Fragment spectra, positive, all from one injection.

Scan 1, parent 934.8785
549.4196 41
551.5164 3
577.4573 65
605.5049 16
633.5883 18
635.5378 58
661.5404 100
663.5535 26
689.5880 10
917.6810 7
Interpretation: Best ion formula, uncertain: C59H116NO6+. Some main peaks are unassigned, so the spectrum may be mixed. tR 1798 s.

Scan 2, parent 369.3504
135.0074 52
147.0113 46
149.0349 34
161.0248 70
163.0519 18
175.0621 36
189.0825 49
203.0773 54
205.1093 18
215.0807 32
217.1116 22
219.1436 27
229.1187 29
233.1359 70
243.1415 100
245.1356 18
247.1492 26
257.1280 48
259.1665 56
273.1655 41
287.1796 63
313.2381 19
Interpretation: Composition C27H45+; not identified further. This scan alone may not settle the call. Some main peaks are unassigned, so the spectrum may be mixed. tR 1788 s.

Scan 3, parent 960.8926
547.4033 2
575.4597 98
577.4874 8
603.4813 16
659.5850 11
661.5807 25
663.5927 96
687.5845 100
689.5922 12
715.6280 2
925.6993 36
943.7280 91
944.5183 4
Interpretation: Composition C61H118NO6+; not identified further. Some main peaks are unassigned, so the spectrum may be mixed. tR 1801 s.

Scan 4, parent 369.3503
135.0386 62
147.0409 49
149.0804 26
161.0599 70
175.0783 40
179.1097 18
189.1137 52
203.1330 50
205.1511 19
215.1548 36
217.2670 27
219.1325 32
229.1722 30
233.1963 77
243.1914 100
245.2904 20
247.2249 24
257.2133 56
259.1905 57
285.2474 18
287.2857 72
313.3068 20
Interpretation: Composition C27H45+; not identified further. This scan alone may not settle the call. Some main peaks are unassigned, so the spectrum may be mixed. tR 1778 s.

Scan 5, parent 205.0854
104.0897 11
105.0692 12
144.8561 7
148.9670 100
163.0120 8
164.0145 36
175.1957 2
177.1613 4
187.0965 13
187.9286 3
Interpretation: Best ion formula, uncertain: C12H13O3+. This scan alone may not settle the call. Some main peaks are unassigned, so the spectrum may be mixed. tR 1785 s.

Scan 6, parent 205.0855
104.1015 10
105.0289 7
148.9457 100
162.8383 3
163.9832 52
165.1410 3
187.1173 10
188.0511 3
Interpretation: Best ion formula, uncertain: C12H13O3+. This scan alone may not settle the call. Some main peaks are unassigned, so the spectrum may be mixed. tR 1805 s.

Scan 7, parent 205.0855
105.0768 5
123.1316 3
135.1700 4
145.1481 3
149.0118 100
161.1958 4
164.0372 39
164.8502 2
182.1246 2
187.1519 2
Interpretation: Best ion formula, uncertain: C12H13O3+. This scan alone may not settle the call. Some main peaks are unassigned, so the spectrum may be mixed. tR 1817 s.

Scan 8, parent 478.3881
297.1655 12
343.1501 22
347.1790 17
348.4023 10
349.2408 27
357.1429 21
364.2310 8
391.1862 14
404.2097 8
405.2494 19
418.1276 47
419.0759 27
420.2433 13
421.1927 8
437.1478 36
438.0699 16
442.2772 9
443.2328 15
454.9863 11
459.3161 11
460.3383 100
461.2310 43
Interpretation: Best ion formula, uncertain: C29H52NO4+. This scan alone may not settle the call. Some main peaks are unassigned, so the spectrum may be mixed. tR 1778 s.

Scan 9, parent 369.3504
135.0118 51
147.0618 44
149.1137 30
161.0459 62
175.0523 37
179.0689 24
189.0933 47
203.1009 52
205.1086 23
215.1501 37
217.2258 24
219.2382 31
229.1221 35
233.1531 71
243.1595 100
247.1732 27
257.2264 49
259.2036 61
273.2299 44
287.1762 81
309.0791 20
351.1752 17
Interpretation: Composition C27H45+; not identified further. This scan alone may not settle the call. Some main peaks are unassigned, so the spectrum may be mixed. tR 1808 s.

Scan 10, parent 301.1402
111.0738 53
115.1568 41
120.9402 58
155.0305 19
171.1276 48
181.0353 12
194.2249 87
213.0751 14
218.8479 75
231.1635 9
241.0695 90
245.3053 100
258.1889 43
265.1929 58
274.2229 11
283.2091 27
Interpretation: Best ion formula, uncertain: C16H22NaO4+. This scan alone may not settle the call. Some main peaks are unassigned, so the spectrum may be mixed. tR 1785 s.

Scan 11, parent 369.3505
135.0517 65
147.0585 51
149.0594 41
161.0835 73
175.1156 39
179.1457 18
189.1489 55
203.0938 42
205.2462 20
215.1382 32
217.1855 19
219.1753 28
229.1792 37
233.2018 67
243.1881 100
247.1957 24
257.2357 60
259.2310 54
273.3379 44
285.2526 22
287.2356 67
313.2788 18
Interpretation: Composition C27H45+; not identified further. This scan alone may not settle the call. Some main peaks are unassigned, so the spectrum may be mixed. tR 1798 s.

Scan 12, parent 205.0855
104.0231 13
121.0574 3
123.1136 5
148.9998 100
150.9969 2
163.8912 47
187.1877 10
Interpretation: Best ion formula, uncertain: C12H13O3+. Some main peaks are unassigned, so the spectrum may be mixed. tR 1795 s.

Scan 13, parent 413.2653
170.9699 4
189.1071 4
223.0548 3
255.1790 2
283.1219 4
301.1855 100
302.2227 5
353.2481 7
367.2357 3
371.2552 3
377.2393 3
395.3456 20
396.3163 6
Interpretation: Best ion formula, uncertain: C24H38NaO4+. This scan alone may not settle the call. Some main peaks are unassigned, so the spectrum may be mixed. tR 1806 s.

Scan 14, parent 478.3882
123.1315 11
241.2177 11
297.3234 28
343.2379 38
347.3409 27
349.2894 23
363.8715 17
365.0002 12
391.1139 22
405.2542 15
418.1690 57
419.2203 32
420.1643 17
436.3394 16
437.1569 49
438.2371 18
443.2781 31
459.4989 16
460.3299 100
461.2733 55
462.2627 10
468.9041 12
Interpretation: Best ion formula, uncertain: C29H52NO4+. Some main peaks are unassigned, so the spectrum may be mixed. tR 1809 s.

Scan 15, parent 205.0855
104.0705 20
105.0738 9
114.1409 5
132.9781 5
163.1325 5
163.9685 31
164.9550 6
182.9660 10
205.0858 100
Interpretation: Best ion formula, uncertain: C12H13O3+. This scan alone may not settle the call. tR 1817 s.

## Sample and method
Organism or sample type: Homo sapiens
Acquired on: LTQ Velos ETD
Preparation in this study: Plasma extracted with MPLEx (chloroform/methanol 2:1); lipids analysed by UPLC CSH column, ESI positive mode, Velos-ETD Orbitrap with HCD/CID fragmentation.
Sample: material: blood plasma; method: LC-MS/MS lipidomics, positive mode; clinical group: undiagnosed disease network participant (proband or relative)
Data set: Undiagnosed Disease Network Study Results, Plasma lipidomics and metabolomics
